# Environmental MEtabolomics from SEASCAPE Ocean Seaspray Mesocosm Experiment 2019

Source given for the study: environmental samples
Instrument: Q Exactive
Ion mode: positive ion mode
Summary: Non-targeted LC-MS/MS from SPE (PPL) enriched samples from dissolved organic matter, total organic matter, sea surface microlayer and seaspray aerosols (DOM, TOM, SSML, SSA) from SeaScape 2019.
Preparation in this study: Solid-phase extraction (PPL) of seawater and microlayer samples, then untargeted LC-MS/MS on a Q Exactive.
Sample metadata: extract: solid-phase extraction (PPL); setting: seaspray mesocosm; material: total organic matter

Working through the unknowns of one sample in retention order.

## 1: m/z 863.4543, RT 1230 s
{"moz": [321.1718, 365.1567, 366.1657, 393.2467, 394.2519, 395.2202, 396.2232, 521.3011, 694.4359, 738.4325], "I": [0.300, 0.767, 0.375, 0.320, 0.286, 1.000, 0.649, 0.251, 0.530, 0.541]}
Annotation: Best ion formula, uncertain: C47H68NaO13+. This ion alone may not settle the call.

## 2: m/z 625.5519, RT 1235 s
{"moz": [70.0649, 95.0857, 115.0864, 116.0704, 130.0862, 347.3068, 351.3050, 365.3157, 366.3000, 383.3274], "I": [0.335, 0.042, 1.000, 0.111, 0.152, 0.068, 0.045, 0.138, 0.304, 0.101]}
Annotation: C37H73N2O5+; most likely C37H72N2O5 as [M+H]+. No structure assigned. Likely class: Carboxylic acids and derivatives. Estimated probability 0.97.
Structure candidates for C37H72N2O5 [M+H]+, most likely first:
- Ornithine-containing lipid, CC(C)CCCCCCCCCCCC(=O)OC(CCCCCCCCCCCC(C)C)CC(=O)NC(CCCN)C(=O)O, p=14%
- CCCCCCCCCCCCCCCC(=O)OC(CCCCCCCC)CCCCCCC(=O)NC(CCCN)C(=O)O, p=4%
- not listed, p=82%
Peak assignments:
- 383.3274 = C22H43N2O3+
- 366.3000 = C22H40NO3+
- 365.3157 = C22H41N2O2+
- 130.0862 = C6H12NO2+
- 116.0704 = C5H10NO2+
- 115.0864 = C5H11N2O+
- 95.0857 = C7H11+
- 70.0649 = C4H8N+

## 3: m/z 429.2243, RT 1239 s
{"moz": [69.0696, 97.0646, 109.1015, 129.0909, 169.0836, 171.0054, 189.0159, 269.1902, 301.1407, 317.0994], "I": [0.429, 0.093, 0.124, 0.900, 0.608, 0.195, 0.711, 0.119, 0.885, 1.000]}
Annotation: Fragments with one fitting formula: 129.0909 C7H13O2+, 109.1015 C8H13+, 97.0646 C6H9O+, 69.0696 C5H9+. Formula candidates: C23H34NaO6+ 0.19.

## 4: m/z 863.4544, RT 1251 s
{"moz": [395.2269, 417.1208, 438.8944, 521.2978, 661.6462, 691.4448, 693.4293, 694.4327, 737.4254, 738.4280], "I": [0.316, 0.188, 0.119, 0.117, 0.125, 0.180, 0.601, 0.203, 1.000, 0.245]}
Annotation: Best ion formula, uncertain: C47H68NaO13+. This ion alone may not settle the call.

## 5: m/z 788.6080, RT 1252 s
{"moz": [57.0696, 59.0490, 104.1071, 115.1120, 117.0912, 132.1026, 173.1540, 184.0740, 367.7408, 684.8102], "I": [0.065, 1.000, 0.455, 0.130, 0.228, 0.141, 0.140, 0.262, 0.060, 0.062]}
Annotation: Best ion formula, uncertain: C40H86NO13+. A better scan would help confirm this. Estimated probability 0.78.
Peak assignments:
- 173.1540 = C10H21O2+
- 117.0912 = C6H13O2+
- 115.1120 = C7H15O+
- 59.0490 = C3H7O+
- 57.0696 = C4H9+

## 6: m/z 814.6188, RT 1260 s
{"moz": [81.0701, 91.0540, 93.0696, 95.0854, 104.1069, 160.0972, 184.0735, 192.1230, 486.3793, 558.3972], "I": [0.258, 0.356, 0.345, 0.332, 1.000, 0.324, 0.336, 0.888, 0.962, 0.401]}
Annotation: Fragments with one fitting formula: 160.0972 C7H14NO3+, 104.1069 C5H14NO+, 95.0854 C7H11+, 93.0696 C7H9+, 91.0540 C7H7+, 81.0701 C6H9+.

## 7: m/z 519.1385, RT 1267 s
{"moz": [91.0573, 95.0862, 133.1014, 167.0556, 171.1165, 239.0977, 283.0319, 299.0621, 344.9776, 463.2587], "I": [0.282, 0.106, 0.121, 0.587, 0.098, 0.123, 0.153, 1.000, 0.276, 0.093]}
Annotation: Likely siloxane background ion. Estimated probability 0.95.

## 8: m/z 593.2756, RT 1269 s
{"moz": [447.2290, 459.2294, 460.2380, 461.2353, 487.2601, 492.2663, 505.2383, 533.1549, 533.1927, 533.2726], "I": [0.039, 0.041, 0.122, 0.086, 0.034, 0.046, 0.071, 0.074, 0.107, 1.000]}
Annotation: Best ion formula, uncertain: C35H37N4O5+. This ion alone may not settle the call.

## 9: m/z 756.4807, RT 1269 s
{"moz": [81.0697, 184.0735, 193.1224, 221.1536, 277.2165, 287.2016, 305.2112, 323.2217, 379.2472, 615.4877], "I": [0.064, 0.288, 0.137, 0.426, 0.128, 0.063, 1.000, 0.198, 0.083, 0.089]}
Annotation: A weak lead: PS 34:4, C40H70NO10P, [M+H]+. A better scan would help confirm this. Estimated probability 0.69.
Peak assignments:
- 379.2472 = C22H35O5+
- 323.2217 = C19H31O4+
- 305.2112 = C19H29O3+
- 277.2165 = C18H29O2+
- 221.1536 = C14H21O2+
- 193.1224 = C12H17O2+
- 184.0735 = C5H15NO4P+
- 81.0697 = C6H9+

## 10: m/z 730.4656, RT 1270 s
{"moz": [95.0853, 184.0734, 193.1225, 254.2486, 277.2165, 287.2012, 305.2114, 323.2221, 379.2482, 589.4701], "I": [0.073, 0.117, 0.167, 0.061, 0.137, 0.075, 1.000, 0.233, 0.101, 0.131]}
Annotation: Best ion formula, uncertain: C38H69NO10P+. A better scan would help confirm this. Estimated probability 0.68.
Peak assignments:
- 589.4701 = C36H63NO5+•
- 379.2482 = C22H35O5+
- 323.2221 = C19H31O4+
- 305.2114 = C19H29O3+
- 287.2012 = C19H27O2+
- 277.2165 = C18H29O2+
- 254.2486 = C16H32NO+
- 193.1225 = C12H17O2+
- 184.0734 = C5H15NO4P+
- 95.0853 = C7H11+

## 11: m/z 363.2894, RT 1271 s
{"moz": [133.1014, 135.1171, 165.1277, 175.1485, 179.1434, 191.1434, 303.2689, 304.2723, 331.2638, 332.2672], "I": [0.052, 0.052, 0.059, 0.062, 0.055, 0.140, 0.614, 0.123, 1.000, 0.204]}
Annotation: C23H39O3+; most likely C23H38O3 as [M+H]+. No structure assigned. Estimated probability 0.88.
Peak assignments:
- 331.2638 = C22H35O2+
- 303.2689 = C21H35O+
- 191.1434 = C13H19O+
- 179.1434 = C12H19O+
- 175.1485 = C13H19+
- 165.1277 = C11H17O+
- 135.1171 = C10H15+
- 133.1014 = C10H13+

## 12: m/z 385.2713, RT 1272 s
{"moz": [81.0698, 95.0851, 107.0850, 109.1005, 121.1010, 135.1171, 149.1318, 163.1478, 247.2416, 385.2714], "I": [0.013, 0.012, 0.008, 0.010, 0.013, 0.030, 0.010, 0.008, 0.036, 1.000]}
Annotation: C23H38NaO3+; most likely C23H38O3 as [M+Na]+. No structure assigned. This ion alone may not settle the call. Estimated probability 0.83.
Peak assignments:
- 385.2714 = C23H38NaO3+ (precursor)
- 247.2416 = C18H31+
- 163.1478 = C12H19+
- 149.1318 = C11H17+
- 135.1171 = C10H15+
- 121.1010 = C9H13+
- 109.1005 = C8H13+
- 107.0850 = C8H11+
- 95.0851 = C7H11+
- 81.0698 = C6H9+

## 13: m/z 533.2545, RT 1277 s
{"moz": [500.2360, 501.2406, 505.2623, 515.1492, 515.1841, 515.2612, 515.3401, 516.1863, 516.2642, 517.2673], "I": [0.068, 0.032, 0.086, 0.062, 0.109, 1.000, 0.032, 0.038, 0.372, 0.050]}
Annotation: Best ion formula, uncertain: C33H33N4O3+. A better scan would help confirm this. Some main peaks are unassigned, so the spectrum may be mixed.

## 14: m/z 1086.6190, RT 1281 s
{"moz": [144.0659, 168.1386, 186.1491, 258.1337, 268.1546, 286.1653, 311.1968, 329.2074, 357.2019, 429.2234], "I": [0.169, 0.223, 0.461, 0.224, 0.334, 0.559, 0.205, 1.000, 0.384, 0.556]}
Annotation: C51H88N7O18+; most likely C51H84N6O18 as [M+NH4]+. No structure assigned. Estimated probability 0.72.
Peak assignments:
- 357.2019 = C17H29N2O6+
- 258.1337 = C12H20NO5+
- 186.1491 = C10H20NO2+
- 168.1386 = C10H18NO+
- 144.0659 = C6H10NO3+

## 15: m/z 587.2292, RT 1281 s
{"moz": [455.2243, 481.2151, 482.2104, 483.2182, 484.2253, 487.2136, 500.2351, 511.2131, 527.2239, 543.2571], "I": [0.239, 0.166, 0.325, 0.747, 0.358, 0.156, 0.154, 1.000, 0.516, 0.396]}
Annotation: Best ion formula, uncertain: C35H31N4O5+. Estimated probability 0.51.
Structure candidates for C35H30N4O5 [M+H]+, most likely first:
- C=CC1=C(C)c2cc3[nH]c(cc4nc(c5c6[nH]c(cc1n2)c(C)c6C(O)=C5C(=O)OC)C(C=CC(=O)O)=C4C)c(C)c3C=C, p=30%
- C=CC1=C(C)c2cc3[nH]c(c(C=CC4OO4)c3C)c3c4nc(cc5[nH]c(cc1n2)c(C)c5C=C)C(C)=C4C(=O)C3C(=O)OC, p=10%
- not listed, p=60%
Peak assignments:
- 511.2131 = C33H27N4O2+
- 487.2136 = C31H27N4O2+
- 484.2253 = C32H28N4O+•
- 483.2182 = C32H27N4O+
- 482.2104 = C34H28NO2+
- 481.2151 = C33H27N3O+•
